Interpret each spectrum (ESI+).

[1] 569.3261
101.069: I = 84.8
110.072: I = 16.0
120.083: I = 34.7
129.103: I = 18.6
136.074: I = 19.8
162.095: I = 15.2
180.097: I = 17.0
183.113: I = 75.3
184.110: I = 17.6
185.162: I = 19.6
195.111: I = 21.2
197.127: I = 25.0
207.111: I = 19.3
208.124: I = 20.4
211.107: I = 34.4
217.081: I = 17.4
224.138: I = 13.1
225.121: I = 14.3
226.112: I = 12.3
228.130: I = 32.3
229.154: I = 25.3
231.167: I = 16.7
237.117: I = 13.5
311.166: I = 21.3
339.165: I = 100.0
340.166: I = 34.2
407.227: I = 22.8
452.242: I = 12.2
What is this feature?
Ion formula probably C26H45N6O8+. This spectrum alone may not be enough to confirm it. Confidence 0.55. RT 229 s.
Peak formulas, by exact mass: 339.165 = C15H23N4O5+; 237.117 = C7H17N4O5+; 229.154 = C11H21N2O3+; 228.130 = C5H18N5O5+; 226.112 = C5H16N5O5+; 224.138 = C11H18N3O2+; 211.107 = C10H15N2O3+; 207.111 = C11H15N2O2+; 197.127 = C10H17N2O2+; 195.111 = C10H15N2O2+; 184.110 = C13H14N+; 183.113 = C9H15N2O2+; 180.097 = C5H14N3O4+; 129.103 = C6H13N2O+

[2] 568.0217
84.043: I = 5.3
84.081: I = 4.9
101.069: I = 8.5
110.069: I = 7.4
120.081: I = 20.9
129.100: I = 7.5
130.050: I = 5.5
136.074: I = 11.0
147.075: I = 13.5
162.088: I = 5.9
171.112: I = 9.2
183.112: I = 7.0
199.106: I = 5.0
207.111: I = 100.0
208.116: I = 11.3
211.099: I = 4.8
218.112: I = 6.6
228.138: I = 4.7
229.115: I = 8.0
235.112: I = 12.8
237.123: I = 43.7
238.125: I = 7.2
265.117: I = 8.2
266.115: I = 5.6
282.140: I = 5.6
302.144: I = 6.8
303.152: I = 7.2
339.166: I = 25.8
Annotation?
Fragments with one fitting formula: 147.075 C5H11N2O3+, 101.069 C4H9N2O+. No confident formula. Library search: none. RT 231 s.

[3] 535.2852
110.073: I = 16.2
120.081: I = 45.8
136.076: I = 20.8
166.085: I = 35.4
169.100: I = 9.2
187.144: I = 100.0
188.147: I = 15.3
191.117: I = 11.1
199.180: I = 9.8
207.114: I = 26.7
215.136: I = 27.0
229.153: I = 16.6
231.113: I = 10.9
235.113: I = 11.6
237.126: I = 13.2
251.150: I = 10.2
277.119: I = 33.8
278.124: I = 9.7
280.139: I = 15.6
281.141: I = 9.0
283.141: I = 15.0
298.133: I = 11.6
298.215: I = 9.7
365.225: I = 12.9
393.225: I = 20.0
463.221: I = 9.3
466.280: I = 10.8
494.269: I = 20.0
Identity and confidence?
Fragments with one fitting formula: 136.076 C8H10NO+. No confident formula. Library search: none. RT 231 s.

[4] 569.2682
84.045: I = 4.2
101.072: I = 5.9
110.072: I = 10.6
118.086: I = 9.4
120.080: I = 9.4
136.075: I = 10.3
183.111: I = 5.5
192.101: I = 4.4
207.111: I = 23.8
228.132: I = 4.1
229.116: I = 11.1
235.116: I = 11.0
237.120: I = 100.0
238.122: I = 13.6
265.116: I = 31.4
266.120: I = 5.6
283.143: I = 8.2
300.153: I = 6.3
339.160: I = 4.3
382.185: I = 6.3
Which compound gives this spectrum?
Fragments with one fitting formula: 118.086 C5H12NO2+. No confident formula. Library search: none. RT 233 s.

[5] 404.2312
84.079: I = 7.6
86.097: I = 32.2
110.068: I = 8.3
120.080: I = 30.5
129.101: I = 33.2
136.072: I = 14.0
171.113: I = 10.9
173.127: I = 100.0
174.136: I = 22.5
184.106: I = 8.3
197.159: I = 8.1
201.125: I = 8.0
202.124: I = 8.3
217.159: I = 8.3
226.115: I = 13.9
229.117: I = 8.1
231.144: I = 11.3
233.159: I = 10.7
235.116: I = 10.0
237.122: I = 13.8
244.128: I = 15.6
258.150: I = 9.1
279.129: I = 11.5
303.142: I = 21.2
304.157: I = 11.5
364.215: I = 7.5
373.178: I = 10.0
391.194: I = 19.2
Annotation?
Fragments with one fitting formula: 86.097 C5H12N+, 84.079 C5H10N+. No confident formula. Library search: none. RT 233 s.

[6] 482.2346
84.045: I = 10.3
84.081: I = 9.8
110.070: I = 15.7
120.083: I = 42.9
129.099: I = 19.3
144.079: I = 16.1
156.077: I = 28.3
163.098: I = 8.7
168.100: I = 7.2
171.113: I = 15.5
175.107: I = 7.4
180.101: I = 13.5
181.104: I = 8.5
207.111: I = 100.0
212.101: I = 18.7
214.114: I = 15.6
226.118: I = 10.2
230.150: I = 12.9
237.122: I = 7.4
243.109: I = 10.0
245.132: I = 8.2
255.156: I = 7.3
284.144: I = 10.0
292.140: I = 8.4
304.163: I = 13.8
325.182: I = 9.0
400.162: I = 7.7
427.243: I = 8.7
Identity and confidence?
Fragments with one fitting formula: 84.081 C5H10N+, 84.045 C4H6NO+. No confident formula. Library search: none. RT 236 s.

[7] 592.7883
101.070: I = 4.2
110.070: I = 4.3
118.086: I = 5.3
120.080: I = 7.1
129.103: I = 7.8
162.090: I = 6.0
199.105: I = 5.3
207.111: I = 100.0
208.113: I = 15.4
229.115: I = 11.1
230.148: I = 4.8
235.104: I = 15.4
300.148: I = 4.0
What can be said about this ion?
Fragments with one fitting formula: 129.103 C6H13N2O+, 118.086 C5H12NO2+. No confident formula. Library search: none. RT 237 s.

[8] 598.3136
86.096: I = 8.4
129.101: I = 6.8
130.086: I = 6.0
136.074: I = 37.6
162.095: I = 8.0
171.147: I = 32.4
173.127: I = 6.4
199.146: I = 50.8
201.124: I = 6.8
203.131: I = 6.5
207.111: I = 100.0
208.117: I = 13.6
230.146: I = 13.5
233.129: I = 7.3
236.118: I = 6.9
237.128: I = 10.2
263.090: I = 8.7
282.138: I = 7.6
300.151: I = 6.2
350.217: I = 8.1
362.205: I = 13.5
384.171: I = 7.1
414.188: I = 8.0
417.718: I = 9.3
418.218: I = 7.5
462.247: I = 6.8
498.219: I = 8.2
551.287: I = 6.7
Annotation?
Fragments with one fitting formula: 130.086 C6H12NO2+, 86.096 C5H12N+. No confident formula. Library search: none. RT 245 s.

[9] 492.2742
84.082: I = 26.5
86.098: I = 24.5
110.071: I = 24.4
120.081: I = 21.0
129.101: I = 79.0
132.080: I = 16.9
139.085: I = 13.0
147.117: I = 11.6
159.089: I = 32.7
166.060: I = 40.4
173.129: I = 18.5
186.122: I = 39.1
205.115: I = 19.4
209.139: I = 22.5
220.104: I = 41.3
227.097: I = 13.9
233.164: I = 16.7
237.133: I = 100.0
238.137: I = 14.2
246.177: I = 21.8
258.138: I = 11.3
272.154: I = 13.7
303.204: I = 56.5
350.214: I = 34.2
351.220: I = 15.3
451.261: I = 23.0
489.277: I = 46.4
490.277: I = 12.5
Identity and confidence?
Ion formula probably C22H39N5NaO6+. This spectrum alone may not be enough to confirm it. Confidence 0.70. RT 246 s.
Peak formulas, by exact mass: 350.214 = C15H29N5NaO3+; 272.154 = C7H22N5O6+; 258.138 = C6H20N5O6+; 233.164 = C14H21N2O+; 227.097 = C5H15N4O6+; 209.139 = C10H17N4O+; 186.122 = C8H16N3O2+; 166.060 = C7H8N3O2+; 159.089 = C8H12N2Na+; 147.117 = C11H15+; 139.085 = C7H11N2O+; 132.080 = C9H10N+; 129.101 = C6H13N2O+; 110.071 = C5H8N3+

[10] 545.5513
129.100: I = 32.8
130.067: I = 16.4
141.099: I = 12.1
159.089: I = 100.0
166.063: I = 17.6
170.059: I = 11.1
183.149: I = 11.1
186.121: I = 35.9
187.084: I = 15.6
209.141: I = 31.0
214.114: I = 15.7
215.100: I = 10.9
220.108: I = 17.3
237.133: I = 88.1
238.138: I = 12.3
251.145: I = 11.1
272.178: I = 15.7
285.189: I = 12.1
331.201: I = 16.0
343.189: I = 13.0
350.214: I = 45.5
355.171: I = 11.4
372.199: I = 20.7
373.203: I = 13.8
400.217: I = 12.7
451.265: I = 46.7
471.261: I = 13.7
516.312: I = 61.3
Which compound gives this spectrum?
No confident formula. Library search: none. RT 246 s.

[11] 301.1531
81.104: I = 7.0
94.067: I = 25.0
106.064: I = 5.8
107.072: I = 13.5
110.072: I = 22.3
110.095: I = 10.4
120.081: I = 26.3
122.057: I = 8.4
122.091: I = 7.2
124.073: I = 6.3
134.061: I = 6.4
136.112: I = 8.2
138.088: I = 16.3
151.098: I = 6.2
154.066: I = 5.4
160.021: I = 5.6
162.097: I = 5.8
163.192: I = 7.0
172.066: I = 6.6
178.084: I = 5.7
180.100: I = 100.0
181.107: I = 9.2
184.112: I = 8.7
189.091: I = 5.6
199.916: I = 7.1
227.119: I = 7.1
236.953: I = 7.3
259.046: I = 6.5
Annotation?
C17H21N2O3+; most likely C17H20N2O3 as [M+H]+. No structure assigned. Confidence 0.80. RT 248 s.
Peak formulas, by exact mass: 189.091 = C12H13O2+; 184.112 = C13H14N+; 180.100 = C10H14NO2+; 178.084 = C10H12NO2+; 136.112 = C9H14N+; 134.061 = C8H8NO+; 110.095 = C7H12N+; 106.064 = C7H8N+

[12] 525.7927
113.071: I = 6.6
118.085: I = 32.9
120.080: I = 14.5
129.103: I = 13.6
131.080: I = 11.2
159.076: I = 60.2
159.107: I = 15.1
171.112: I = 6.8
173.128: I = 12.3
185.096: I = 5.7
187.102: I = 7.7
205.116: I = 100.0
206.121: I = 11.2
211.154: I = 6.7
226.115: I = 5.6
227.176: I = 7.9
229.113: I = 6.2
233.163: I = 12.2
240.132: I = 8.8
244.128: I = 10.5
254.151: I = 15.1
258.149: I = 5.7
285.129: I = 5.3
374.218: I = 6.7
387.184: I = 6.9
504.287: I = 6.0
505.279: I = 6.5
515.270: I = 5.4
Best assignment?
Fragments with one fitting formula: 131.080 C5H11N2O2+, 129.103 C6H13N2O+, 118.085 C5H12NO2+, 113.071 C5H9N2O+. No confident formula. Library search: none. RT 249 s.

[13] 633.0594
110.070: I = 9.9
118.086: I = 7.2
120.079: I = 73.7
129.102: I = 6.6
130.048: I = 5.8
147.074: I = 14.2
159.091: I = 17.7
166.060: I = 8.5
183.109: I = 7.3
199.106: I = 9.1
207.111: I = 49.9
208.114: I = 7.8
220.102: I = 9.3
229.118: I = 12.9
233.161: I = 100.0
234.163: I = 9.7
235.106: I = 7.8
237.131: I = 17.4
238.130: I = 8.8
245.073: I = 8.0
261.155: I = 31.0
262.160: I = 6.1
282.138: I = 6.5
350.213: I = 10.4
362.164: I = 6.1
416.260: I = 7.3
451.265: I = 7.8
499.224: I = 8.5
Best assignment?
Fragments with one fitting formula: 118.086 C5H12NO2+. No confident formula. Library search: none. RT 252 s.

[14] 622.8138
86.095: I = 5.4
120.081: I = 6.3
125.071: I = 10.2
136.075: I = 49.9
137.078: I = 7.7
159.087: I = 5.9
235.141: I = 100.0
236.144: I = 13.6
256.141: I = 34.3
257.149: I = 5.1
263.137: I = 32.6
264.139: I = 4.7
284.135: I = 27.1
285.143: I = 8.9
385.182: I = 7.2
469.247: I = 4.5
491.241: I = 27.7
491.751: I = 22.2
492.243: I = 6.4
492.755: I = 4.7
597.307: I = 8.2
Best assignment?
Fragments with one fitting formula: 86.095 C5H12N+. No confident formula. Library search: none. RT 260 s.

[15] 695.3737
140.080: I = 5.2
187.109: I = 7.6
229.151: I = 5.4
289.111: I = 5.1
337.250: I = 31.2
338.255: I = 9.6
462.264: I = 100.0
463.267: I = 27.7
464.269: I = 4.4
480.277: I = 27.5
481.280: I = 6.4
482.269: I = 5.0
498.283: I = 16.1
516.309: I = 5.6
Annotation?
Ion formula probably C32H59N2O12S+. Another ion of the same compound would help confirm this. Confidence 0.84. RT 266 s.
Peak formulas, by exact mass: 480.277 = C22H42NO10+

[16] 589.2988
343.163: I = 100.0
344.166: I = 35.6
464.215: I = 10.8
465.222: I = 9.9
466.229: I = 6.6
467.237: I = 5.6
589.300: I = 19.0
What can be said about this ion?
[M+H]+ of C33H40N4O6; best candidate, uncertain: C=CC1=C(C)C(CC2=NC(=Cc3[nH]c(CC4NC(=O)C(C)=C4CC)c(C)c3CCC(=O)O)C(CCC(=O)O)=C2C)NC1=O. Class: Tetrapyrroles and derivatives. Confidence 0.59. RT 269 s.
Ranked candidates for C33H40N4O6 [M+H]+: C=CC1=C(C)C(CC2=NC(=Cc3[nH]c(CC4NC(=O)C(C)=C4CC)c(C)c3CCC(=O)O)C(CCC(=O)O)=C2C)NC1=O, p=0.59; something else, p=0.41
Peak formulas, by exact mass: 589.300 = precursor; 467.237 = C28H35O6+; 466.229 = C26H32N3O5+; 465.222 = C28H33O6+; 464.215 = C26H30N3O5+; 343.163 = C19H23N2O4+

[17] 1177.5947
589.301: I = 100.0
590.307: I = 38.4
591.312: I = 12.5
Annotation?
Ion formula probably C66H81N8O12+. Another ion of the same compound would help confirm this. Some main peaks are unassigned, so the spectrum may be mixed. RT 269 s.

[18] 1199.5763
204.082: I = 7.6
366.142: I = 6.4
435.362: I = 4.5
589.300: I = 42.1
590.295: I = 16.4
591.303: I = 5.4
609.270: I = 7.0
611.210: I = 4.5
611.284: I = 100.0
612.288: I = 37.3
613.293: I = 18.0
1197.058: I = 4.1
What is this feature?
The ion is C66H80N8NaO12+. Another ion of the same compound would help confirm this. Some main peaks are unassigned, so the spectrum may be mixed. RT 269 s.

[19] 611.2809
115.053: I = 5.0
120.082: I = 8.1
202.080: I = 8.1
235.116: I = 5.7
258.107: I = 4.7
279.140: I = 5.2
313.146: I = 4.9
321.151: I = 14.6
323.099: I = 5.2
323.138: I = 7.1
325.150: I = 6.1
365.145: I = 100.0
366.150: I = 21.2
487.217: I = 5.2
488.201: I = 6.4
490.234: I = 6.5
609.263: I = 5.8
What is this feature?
[M+Na]+ of C33H40N4O6; best candidate, uncertain: C=CC1=C(C)C(CC2=NC(=Cc3[nH]c(CC4NC(=O)C(C)=C4CC)c(C)c3CCC(=O)O)C(CCC(=O)O)=C2C)NC1=O. Another ion of the same compound would help confirm this. Confidence 0.52. RT 270 s.
Peak formulas, by exact mass: 313.146 = C11H22N4NaO5+; 279.140 = C11H20N4NaO3+; 115.053 = C9H7+

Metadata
Listed for the study as a whole: Homo sapiens, Bacteria
Acquired on: Orbitrap Fusion
Preparation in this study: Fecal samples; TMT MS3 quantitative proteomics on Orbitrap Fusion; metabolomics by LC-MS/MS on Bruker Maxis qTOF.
Study: UC Severity Multiomics MSV000082094
